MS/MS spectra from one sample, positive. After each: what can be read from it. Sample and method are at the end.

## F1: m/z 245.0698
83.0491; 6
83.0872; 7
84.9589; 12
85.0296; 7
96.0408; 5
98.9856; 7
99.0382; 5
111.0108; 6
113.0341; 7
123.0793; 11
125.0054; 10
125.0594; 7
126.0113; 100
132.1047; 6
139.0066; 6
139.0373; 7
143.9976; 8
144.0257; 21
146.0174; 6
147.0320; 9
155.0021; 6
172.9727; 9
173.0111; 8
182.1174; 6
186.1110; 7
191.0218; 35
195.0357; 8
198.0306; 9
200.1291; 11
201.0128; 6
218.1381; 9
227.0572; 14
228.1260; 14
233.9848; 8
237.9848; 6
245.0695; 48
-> Best ion formula, uncertain: C8H13N4O3S+. A better scan would help confirm this. Eluted at 54 s.
Ranked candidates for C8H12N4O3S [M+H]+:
CON=C(C(=O)NCCO)c1csc(N)n1 (29%)
something else (71%)
Annotated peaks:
83.0491: C5H7O+
111.0108: C2H7O3S+
113.0341: C4H5N2O2+
125.0054: C6H5OS+
126.0113: C4H4N3S+
139.0066: C4H3N4S+
155.0021: C4H3N4OS+ loss of C4H10O2
245.0695: C8H13N4O3S+ (precursor)

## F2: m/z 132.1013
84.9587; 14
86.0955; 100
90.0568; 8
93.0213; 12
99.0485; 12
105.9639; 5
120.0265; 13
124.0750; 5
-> Tentatively Leucine, CC(C)CC(N)C(=O)O or a related isomer (C6H13NO2, [M+H]+). Class: Carboxylic acids and derivatives. A better scan would help confirm this. Eluted at 55 s.
Ranked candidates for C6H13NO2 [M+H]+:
Leucine, CC(C)CC(N)C(=O)O (50%)
Isoleucine, CCC(C)C(N)C(=O)O (5%)
something else (45%)
Annotated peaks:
86.0955: C5H12N+ loss of CH2O2

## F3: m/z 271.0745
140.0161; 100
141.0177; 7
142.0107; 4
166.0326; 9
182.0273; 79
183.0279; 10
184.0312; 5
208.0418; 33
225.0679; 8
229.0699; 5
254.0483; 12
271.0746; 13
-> [M+H]+ of C11H14N2O4S, probably 3-(Cystein-S-yl)paracetamol, CC(=O)Nc1ccc(O)c(SCC(N)C(=O)O)c1. Class: Carboxylic acids and derivatives. Eluted at 79 s.
Ranked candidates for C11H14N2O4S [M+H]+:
3-(Cystein-S-yl)paracetamol, CC(=O)Nc1ccc(O)c(SCC(N)C(=O)O)c1 (75%)
something else (25%)
Annotated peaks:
140.0161: C6H6NOS+
166.0326: C8H8NOS+
182.0273: C8H8NO2S+ (*Sc1cc(NC(C)=O)ccc1O)
208.0418: C10H10NO2S+ loss of CH5NO2
225.0679: C10H13N2O2S+ loss of CH2O2
254.0483: C11H12NO4S+ loss of NH3
271.0746: C11H15N2O4S+ (precursor)

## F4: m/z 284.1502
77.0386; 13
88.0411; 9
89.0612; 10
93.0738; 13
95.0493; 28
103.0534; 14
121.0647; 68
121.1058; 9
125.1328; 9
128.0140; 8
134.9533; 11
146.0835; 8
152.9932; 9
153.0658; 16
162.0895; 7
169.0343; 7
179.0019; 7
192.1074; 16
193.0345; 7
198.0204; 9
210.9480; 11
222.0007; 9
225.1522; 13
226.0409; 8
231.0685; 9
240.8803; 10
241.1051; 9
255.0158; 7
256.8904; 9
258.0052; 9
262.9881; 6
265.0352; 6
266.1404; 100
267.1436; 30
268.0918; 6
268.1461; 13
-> Best ion formula, uncertain: C14H22NO5+. A better scan would help confirm this. Eluted at 83 s.

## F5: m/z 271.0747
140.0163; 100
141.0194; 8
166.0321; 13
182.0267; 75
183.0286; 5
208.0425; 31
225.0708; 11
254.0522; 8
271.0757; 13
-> [M+H]+ of C11H14N2O4S, probably 3-(Cystein-S-yl)paracetamol, CC(=O)Nc1ccc(O)c(SCC(N)C(=O)O)c1. Class: Carboxylic acids and derivatives. Eluted at 105 s.
Ranked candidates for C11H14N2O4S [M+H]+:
3-(Cystein-S-yl)paracetamol, CC(=O)Nc1ccc(O)c(SCC(N)C(=O)O)c1 (74%)
CC(=O)Nc1ccc(O)cc1SCC(N)C(=O)O (4%)
something else (22%)
Annotated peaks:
140.0163: C6H6NOS+
166.0321: C8H8NOS+
182.0267: C8H8NO2S+ (*Sc1cc(NC(C)=O)ccc1O)
208.0425: C10H10NO2S+ loss of CH5NO2
271.0757: C11H15N2O4S+ (precursor)

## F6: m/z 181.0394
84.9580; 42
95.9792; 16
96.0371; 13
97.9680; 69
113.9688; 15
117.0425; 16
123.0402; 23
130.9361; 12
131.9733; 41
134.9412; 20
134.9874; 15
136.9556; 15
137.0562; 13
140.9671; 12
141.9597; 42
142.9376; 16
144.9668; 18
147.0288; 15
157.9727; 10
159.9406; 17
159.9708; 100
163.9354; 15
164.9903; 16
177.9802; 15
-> Likely inorganic or metal-containing ion. Eluted at 137 s.

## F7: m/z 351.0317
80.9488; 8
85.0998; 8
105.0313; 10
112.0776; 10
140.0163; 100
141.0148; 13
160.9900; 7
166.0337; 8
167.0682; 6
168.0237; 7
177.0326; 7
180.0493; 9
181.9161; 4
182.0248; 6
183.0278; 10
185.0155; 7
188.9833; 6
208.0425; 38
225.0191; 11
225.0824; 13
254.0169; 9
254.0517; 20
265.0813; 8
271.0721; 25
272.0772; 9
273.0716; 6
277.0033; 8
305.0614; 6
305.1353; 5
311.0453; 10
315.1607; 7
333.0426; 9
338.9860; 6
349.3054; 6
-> Best ion formula, uncertain: C11H15N2O7S2+. Eluted at 141 s.
Ranked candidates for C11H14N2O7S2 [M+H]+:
CC(=O)Nc1ccc(OS(=O)(=O)O)c(SCC(N)C(=O)O)c1 (in silico) (11%)
something else (89%)
Annotated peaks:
140.0163: C6H6NOS+
160.9900: C5H5O4S+
166.0337: C4H8NO6+
177.0326: C5H9N2O3S+
180.0493: C5H10NO6+
183.0278: C8H7O5+
208.0425: C10H10NO2S+
273.0716: C10H13N2O7+ loss of CH2S2

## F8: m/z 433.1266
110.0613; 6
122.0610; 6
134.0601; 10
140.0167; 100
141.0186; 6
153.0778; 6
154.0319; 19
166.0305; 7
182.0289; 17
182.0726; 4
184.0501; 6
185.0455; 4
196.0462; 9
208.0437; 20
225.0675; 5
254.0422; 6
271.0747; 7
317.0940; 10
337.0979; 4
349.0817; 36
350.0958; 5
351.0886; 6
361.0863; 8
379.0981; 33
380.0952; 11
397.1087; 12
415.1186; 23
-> Ion C17H25N2O9S+, likely [M+H]+ of C17H24N2O9S; structure open. Eluted at 147 s.
Ranked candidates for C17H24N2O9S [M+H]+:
CC(=O)Nc1ccc(O)c(SCC(NCC(=O)C(O)C(O)C(O)CO)C(=O)O)c1 (in silico) (11%)
something else (89%)
Annotated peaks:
134.0601: C8H8NO+
140.0167: C6H6NOS+
154.0319: C7H8NOS+
182.0289: C4H8NO7+
271.0747: C11H15N2O4S+
317.0940: C16H17N2O3S+
349.0817: C13H19NO8S+•

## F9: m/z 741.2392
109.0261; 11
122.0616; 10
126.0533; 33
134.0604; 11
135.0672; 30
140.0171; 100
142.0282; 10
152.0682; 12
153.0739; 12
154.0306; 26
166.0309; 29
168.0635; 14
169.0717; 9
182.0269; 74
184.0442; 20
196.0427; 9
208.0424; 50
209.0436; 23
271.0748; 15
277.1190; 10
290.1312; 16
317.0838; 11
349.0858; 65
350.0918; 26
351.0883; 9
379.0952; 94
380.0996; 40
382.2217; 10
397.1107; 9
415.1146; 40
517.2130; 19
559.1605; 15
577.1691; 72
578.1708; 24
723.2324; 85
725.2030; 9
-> Small ions: 169.0717 C6H9N4O2+. Eluted at 155 s.

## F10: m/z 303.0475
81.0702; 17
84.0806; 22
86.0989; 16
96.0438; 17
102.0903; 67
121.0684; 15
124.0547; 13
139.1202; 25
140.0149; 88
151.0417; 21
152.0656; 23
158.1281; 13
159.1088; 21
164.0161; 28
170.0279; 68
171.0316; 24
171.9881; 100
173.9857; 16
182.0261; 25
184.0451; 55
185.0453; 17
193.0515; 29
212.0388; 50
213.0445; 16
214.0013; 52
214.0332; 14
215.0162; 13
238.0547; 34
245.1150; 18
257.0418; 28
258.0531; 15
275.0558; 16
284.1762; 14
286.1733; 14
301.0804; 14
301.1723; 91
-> Neutral losses: CH2O2 to 257.0418. Small ions: 96.0438 C5H6NO+, 84.0806 C5H10N+, 81.0702 C6H9+. Eluted at 156 s.

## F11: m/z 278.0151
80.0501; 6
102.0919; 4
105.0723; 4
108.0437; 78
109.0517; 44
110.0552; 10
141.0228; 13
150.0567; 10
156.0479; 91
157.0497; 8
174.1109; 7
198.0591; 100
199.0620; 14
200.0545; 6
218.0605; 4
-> Neutral losses: SO3 to 198.0591. Eluted at 160 s.

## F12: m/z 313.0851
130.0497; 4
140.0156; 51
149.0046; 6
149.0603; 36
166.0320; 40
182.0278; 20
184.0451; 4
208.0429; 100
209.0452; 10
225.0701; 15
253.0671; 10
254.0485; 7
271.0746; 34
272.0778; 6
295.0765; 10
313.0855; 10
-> [M+H]+ of C13H16N2O5S, probably Acetaminophen mercapturate, CC(=O)Nc1ccc(O)c(SCC(NC(C)=O)C(=O)O)c1. Class: Carboxylic acids and derivatives. Eluted at 162 s.
Ranked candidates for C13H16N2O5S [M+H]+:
Acetaminophen mercapturate, CC(=O)Nc1ccc(O)c(SCC(NC(C)=O)C(=O)O)c1 (73%)
something else (27%)
Annotated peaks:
130.0497: C5H8NO3+ (*CC(NC(C)=O)C(=O)O)
140.0156: C6H6NOS+
149.0046: C8H5OS+
149.0603: C9H9O2+
166.0320: C8H8NOS+
208.0429: C10H10NO2S+
254.0485: C11H12NO4S+ loss of C2H5NO
271.0746: C11H15N2O4S+ loss of C2H2O
313.0855: C13H17N2O5S+ (precursor)

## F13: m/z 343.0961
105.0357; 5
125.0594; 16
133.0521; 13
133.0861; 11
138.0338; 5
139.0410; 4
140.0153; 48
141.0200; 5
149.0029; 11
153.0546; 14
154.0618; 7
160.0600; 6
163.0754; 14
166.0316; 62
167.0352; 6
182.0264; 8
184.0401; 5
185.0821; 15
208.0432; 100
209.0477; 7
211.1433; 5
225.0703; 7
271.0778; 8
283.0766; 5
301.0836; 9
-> Best ion formula, uncertain: C14H19N2O6S+. Eluted at 162 s.
Ranked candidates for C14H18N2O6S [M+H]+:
CC(=O)Nc1ccc(O)c(SCC(NC(=O)C(C)O)C(=O)O)c1 (in silico) (13%)
something else (87%)
Annotated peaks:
105.0357: C4H9OS+
125.0594: C7H9O2+
133.0521: C8H7NO+•
133.0861: C6H13O3+
140.0153: C6H6NOS+
153.0546: C8H9O3+
160.0600: C6H10NO4+
163.0754: C10H11O2+
166.0316: C8H8NOS+
182.0264: C8H8NO2S+
208.0432: C10H10NO2S+
211.1433: C11H19N2O2+

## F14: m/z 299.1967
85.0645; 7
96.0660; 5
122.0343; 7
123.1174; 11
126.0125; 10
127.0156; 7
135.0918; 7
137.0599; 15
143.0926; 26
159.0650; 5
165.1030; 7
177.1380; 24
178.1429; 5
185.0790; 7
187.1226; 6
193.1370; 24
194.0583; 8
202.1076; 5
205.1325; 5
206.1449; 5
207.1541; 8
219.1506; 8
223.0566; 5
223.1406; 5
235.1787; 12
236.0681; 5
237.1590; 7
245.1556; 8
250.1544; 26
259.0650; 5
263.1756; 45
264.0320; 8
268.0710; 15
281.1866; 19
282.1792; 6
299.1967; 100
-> Neutral losses: H2O to 281.1866, 2 H2O to 263.1756. Small ions: 159.0650 C7H11O4+, 137.0599 C8H9O2+, 135.0918 C8H11N2+, 85.0645 C5H9O+. Eluted at 164 s.

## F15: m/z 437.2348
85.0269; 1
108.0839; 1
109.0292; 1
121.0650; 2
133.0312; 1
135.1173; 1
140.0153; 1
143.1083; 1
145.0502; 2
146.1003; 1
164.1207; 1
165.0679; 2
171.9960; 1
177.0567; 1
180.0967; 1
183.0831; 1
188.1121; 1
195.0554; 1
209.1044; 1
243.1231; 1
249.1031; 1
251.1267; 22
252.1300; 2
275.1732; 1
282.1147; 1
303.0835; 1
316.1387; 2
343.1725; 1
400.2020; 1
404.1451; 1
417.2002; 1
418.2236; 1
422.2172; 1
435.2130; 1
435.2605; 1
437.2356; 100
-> Best ion formula, uncertain: C18H38NaO10+. Another ion of the same compound would help confirm this. Eluted at 168 s.

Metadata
Source: Homo sapiens
Acquired on: maXis
This injection: treatment: antibiotic use within <6 months; material: stool; extract: 90% EtOH; clinical group: vaginal birth
Project: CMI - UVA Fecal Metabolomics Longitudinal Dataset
